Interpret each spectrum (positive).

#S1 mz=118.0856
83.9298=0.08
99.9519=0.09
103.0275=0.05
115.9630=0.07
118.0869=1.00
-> Tentative composition C5H12NO2+. This scan alone may not settle the call. tR 284 s.

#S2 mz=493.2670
86.0940=0.04
91.0535=0.02
116.0698=0.03
124.0759=0.03
136.0771=0.02
138.0536=0.05 [C7H8NO2+]
140.0721=0.03
154.1231=0.04 [C9H16NO+]
157.0960=0.02
165.1032=0.02
166.1239=0.02
166.1406=0.02
180.0986=0.02
182.1171=0.03
194.1178=1.00 [C11H16NO2+]
195.1223=0.10
207.1119=0.02
215.1359=0.06
216.1354=0.02
223.1448=0.47 [C12H19N2O2+]
224.1476=0.05
225.1429=0.02
229.1565=0.02
251.1391=0.08 [C13H19N2O3+]
252.1369=0.02
269.1492=0.11 [C13H21N2O4+]
279.1347=0.51 [C14H19N2O4+]
280.1372=0.11
348.1941=0.15
376.1844=0.18 [C19H26N3O5+]
377.1934=0.02
447.2145=0.02
447.2574=0.07 [C23H35N4O5+ (loss of CH2O2)]
448.2746=0.04
475.2585=0.02
493.2703=0.06 [C24H37N4O7+ precursor]
-> Likely formula C24H36N4O7 ([M+H]+, ion C24H37N4O7+). Estimated probability 0.86. tR 184 s.

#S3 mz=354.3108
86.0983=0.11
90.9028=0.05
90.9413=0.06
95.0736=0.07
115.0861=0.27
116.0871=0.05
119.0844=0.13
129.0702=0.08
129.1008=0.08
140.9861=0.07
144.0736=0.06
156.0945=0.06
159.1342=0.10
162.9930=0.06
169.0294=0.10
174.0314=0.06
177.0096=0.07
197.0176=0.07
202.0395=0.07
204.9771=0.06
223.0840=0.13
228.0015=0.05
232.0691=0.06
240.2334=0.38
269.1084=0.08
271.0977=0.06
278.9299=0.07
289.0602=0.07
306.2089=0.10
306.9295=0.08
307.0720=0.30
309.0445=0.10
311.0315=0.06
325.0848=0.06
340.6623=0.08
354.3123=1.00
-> Small ions: 129.0702 C10H9+, 115.0861 C5H11N2O+. tR 212 s.

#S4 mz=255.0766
84.0419=0.05
98.0605=0.04
104.0077=0.04
126.0238=0.05
126.0454=0.12
128.0511=0.03
131.0452=0.04
140.0482=0.08 [C10H6N+]
143.0737=0.02
153.0516=0.05
154.0685=0.22
155.0662=0.10
156.9217=0.02
168.0478=0.04
171.0527=0.03
179.0636=0.09
181.0747=0.69 [C12H9N2+ (loss of C2H2O3)]
182.0520=0.04
182.0795=0.13
185.0683=0.04
188.0798=0.03
195.1111=0.03
209.0752=0.25
210.0760=0.02
211.9565=0.03
213.1985=0.04
213.9217=0.05
227.0826=0.89 [C13H11N2O2+ (loss of CO)]
228.0413=0.05
228.0824=0.17
237.0600=0.18
238.1120=0.03
253.1517=0.04
255.0779=1.00 [C14H11N2O3+ precursor]
-> Likely formula C14H10N2O3 ([M+H]+, ion C14H11N2O3+). This scan alone may not settle the call. Estimated probability 0.86. tR 189 s.

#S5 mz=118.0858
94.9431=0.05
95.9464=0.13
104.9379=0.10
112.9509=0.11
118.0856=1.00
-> Tentative composition C5H12NO2+. This scan alone may not settle the call. tR 316 s.

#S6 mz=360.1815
86.0989=0.24
99.0659=0.14
128.0626=0.21
152.9763=0.14
153.0905=0.13 [C9H13O2+]
155.0726=0.28
156.0746=0.21
157.0896=0.25
158.0862=0.19
167.0713=0.18 [C9H11O3+]
168.0788=0.50 [C12H10N+]
169.0518=0.12
170.0985=0.20
182.0916=0.21
185.0838=0.15
194.0717=0.14
198.0854=0.15
198.1674=0.14
203.1230=0.13
212.1487=0.12
226.1606=0.29 [C16H20N+]
230.1204=0.17
244.1299=0.22
251.1786=0.14 [C19H23+]
257.9724=0.12
258.1512=0.34
270.1489=0.98 [C17H20NO2+ (loss of C3H6O3)]
282.1489=0.40 [C18H20NO2+ (loss of C2H6O3)]
296.1778=0.24
300.1610=0.76 [C18H22NO3+ (loss of C2H4O2)]
301.0876=0.24
314.1753=0.34 [C19H24NO3+ (loss of CH2O2)]
318.0637=0.15
342.1643=0.17
358.1787=0.13
360.1769=1.00 [C20H26NO5+ precursor]
-> Tentative composition C20H26NO5+. Estimated probability 0.59. tR 192 s.

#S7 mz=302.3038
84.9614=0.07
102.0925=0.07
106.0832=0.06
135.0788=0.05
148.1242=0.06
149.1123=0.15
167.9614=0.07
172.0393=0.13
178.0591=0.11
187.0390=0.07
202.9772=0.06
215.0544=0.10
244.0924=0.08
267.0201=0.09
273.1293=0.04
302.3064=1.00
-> The ion is C18H40NO2+. This scan alone may not settle the call. tR 242 s.

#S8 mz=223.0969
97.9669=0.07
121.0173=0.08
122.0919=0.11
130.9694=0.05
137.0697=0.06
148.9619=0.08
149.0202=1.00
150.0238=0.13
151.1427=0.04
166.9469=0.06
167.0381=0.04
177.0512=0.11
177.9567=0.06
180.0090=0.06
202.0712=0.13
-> Likely formula C12H14O4 ([M+H]+, ion C12H15O4+). Much of the strong signal is not assigned to this ion. tR 217 s.

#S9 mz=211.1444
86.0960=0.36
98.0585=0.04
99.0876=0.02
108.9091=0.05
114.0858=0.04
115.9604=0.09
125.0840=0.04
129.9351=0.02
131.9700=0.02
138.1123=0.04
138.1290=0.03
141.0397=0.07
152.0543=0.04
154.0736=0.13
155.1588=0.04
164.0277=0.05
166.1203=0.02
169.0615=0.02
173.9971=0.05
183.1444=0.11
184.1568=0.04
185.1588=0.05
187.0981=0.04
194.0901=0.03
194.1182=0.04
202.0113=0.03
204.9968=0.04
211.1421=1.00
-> Likely formula C11H18N2O2 ([M+H]+, ion C11H19N2O2+). tR 273 s.

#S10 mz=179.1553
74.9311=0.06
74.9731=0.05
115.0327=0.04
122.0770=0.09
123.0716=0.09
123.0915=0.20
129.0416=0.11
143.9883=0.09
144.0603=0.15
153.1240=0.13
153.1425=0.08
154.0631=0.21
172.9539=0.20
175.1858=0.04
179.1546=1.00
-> The ion is C11H19N2+. This scan alone may not settle the call. tR 221 s.

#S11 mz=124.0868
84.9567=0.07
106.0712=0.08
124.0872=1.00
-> The ion is C6H10N3+. This scan alone may not settle the call. tR 263 s.

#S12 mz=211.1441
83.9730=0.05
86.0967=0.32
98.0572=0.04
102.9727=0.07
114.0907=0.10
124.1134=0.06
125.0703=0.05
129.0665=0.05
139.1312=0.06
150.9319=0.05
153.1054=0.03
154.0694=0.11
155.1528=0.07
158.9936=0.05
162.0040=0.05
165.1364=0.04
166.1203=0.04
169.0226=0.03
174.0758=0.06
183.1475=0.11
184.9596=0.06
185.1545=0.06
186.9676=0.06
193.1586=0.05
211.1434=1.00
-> [M+H]+ of C11H18N2O2; a weak lead is Cyclo(proline-leucine), CC(C)CC1NC(=O)C2CCCN2C1=O or something close to it. tR 233 s.

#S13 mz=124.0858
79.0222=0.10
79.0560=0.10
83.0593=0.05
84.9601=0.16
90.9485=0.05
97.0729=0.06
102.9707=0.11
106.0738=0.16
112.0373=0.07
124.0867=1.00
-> Tentative composition C6H10N3+. This scan alone may not settle the call. tR 295 s.

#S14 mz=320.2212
84.9554=0.07
94.0727=0.05
103.0551=0.08 [C8H7+]
120.0793=1.00 [C8H10N+]
121.9981=0.06
166.0815=0.55
182.9937=0.05
198.1273=0.07
203.0569=0.04
207.1127=0.06
221.1519=0.07 [C14H21O2+ (loss of C5H9NO)]
228.8889=0.08
237.9913=0.04
238.9771=0.09
242.8188=0.06
252.1129=0.08
275.1593=0.06
277.0313=0.05
294.0916=0.06
297.1155=0.07
299.0841=0.06
311.9601=0.06
315.9959=0.08
317.1023=0.09
318.0522=0.04
320.2200=0.07 [C19H30NO3+ precursor]
-> Likely Phe-C10:0, CCCCCCCCCC(=O)NC(Cc1ccccc1)C(=O)O or a close isomer (C19H29NO3, [M+H]+). Likely class: Carboxylic acids and derivatives. Estimated probability 0.71. tR 275 s.
Ranked candidates for C19H29NO3 [M+H]+: Phe-C10:0, CCCCCCCCCC(=O)NC(Cc1ccccc1)C(=O)O (0.31) | 2-(3,7-dimethyloctanoylamino)-3-phenylpropanoic acid, CC(C)CCCC(C)CC(=O)NC(Cc1ccccc1)C(=O)O (0.15) | something else (0.54)

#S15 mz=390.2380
84.0809=0.02
86.0965=0.05 [C5H12N+]
91.0517=0.03
103.0576=0.04
115.0528=0.04
119.0722=0.03
120.0807=0.19 [C8H10N+]
121.0741=0.03
129.0688=0.05 [C10H9+]
130.0667=0.06
131.0715=0.03
132.0791=0.39 [C9H10N+]
133.0728=0.03
143.0857=0.03
144.0834=0.05
155.0766=0.04
156.0792=0.04
158.0949=0.04 [C11H12N+]
159.0893=0.03
160.1785=0.02
171.1171=0.03
188.1031=0.03
188.1421=0.81 [C13H18N+]
189.1444=0.13
217.1701=0.04
221.1025=0.03
231.1481=0.11 [C14H19N2O+]
245.1627=0.29 [C15H21N2O+]
246.1644=0.03
273.1591=0.32 [C16H21N2O2+]
274.1621=0.08
277.1539=1.00 [C15H21N2O3+]
278.1596=0.11
328.6912=0.02
370.1098=0.03
390.2401=0.42 [C21H32N3O4+ precursor]
-> Tentative composition C21H32N3O4+. Estimated probability 0.78. tR 186 s.

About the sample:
Source: Staphylococcus haemolyticus
Mass spectrometer: maXis 4G
Preparation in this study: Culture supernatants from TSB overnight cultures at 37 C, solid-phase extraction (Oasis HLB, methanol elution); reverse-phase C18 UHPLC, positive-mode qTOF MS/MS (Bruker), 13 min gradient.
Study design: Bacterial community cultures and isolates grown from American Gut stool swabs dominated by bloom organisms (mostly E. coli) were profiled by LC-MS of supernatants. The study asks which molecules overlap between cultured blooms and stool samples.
Material: culture supernatant
Extract: solid-phase extraction, methanol eluate
Medium: tryptic soy broth
Project: AMG Bloom Attack
Repository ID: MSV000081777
